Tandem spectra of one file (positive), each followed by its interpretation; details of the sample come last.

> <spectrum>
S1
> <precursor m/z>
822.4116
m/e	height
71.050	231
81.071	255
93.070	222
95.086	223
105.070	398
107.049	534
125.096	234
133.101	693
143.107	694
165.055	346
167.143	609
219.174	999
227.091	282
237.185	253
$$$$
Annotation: Ion formula probably C38H64NO18+. (p = 0.84). Collision energy 27.5.

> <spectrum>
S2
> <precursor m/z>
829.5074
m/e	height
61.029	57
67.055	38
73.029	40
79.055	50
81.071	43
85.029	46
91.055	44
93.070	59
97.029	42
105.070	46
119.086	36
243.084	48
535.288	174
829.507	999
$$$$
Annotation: Low-mass fragments fit 119.086 C9H11+, 105.070 C8H9+, 93.070 C7H9+, 85.029 C4H5O2+. No formula scored well. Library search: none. Collision energy 27.5.

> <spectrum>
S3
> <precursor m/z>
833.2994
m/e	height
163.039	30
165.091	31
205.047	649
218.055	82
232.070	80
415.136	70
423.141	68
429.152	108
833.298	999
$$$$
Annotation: C42H50NaO16+; most likely C42H50O16 as [M+Na]+. No structure assigned. (p = 0.77). Collision energy 27.5.
Chance of each structure for C42H50O16 [M+Na]+: COc1cc(C(O)C(CO)Oc2c(OC)cc(C(O)C(CO)Oc3c(OC)cc(C4Oc5c(OC)cc(C=CCO)cc5C4CO)cc3OC)cc2OC)ccc1O 0.50; COc1cc(C(O)C(CO)Oc2c(OC)cc(C3OCC4C(c5cc(OC)c(OC(CO)C(O)c6ccc(O)c(OC)c6)c(OC)c5)OCC34)cc2OC)ccc1O 0.05; Phyllostadimer A, COc1cc(C(O)C2COC(c3cc(OC)c(O)c(OC)c3)C(C3COC(C(O)c4ccc(O)c(OC)c4)COC3c3cc(OC)c(O)c(OC)c3)CO2)ccc1O 0.04; COc1cc(C(O)C(CO)Oc2c(OC)cc(C3OCC4C(c5cc(OC)c(OC(CO)C(O)c6cccc(O)c6OC)c(OC)c5)OCC34)cc2OC)ccc1O 0.04; other 0.37

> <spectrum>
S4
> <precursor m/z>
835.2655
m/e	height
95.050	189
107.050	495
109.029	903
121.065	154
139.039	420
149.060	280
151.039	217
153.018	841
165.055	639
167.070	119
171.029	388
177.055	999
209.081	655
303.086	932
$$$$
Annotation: Ion formula probably C39H47O20+. (p = 0.58). Collision energy 27.5.

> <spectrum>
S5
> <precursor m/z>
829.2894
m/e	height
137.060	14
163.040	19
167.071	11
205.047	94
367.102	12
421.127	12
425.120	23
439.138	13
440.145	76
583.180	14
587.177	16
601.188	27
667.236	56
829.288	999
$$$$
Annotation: [M+Na]+ of C39H50O18; a weak lead is COc1cc(C(O)C(CO)Oc2c(OC)cc(C3OCC4C(c5cc(OC)c(OC6OC(CO)C(O)C(O)C6O)c(OC)c5)OCC34)cc2OC)cc(OC)c1O or something close to it. (p = 0.52). Collision energy 27.5.
Chance of each structure for C39H50O18 [M+Na]+: COc1cc(C2OCC3C(c4cc(OC)c(OC(CO)C(O)c5cc(OC)c(OC6OC(CO)C(O)C(O)C6O)c(OC)c5)c(OC)c4)OCC23)cc(OC)c1O 0.08; COc1cc(C(O)C(CO)Oc2c(OC)cc(C3OCC4C(c5cc(OC)c(OC6OC(CO)C(O)C(O)C6O)c(OC)c5)OCC34)cc2OC)cc(OC)c1O 0.06; other 0.86

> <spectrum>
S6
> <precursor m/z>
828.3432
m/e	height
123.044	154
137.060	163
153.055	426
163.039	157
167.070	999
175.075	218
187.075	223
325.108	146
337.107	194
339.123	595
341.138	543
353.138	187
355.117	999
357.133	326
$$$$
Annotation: [M+NH4]+ of C42H50O16; a weak lead is COc1cc(C(O)C(CO)Oc2c(OC)cc(C(O)C(CO)Oc3c(OC)cc(C4Oc5c(OC)cc(C=CCO)cc5C4CO)cc3OC)cc2OC)ccc1O or something close to it. (p = 0.51). Collision energy 27.5.
Chance of each structure for C42H50O16 [M+NH4]+: COc1cc(C(O)C(CO)Oc2c(OC)cc(C(O)C(CO)Oc3c(OC)cc(C4Oc5c(OC)cc(C=CCO)cc5C4CO)cc3OC)cc2OC)ccc1O 0.41; Phyllostadimer A, COc1cc(C(O)C2COC(c3cc(OC)c(O)c(OC)c3)C(C3COC(C(O)c4ccc(O)c(OC)c4)COC3c3cc(OC)c(O)c(OC)c3)CO2)ccc1O 0.08; other 0.51

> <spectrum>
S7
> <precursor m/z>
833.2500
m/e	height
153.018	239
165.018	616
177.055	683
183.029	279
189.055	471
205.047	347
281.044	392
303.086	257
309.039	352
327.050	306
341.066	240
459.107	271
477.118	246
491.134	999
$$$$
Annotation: Ion formula probably C39H45O20+. (p = 0.60). Collision energy 27.5.

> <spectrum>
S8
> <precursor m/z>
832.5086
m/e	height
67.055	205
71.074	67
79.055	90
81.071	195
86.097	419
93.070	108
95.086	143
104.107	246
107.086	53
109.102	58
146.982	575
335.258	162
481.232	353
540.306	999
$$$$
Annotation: Low-mass fragments fit 109.102 C8H13+, 107.086 C8H11+, 104.107 C5H14NO+, 95.086 C7H11+, 93.070 C7H9+, 86.097 C5H12N+, 81.071 C6H9+, 79.055 C6H7+. No formula scored well. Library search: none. Collision energy 27.5.
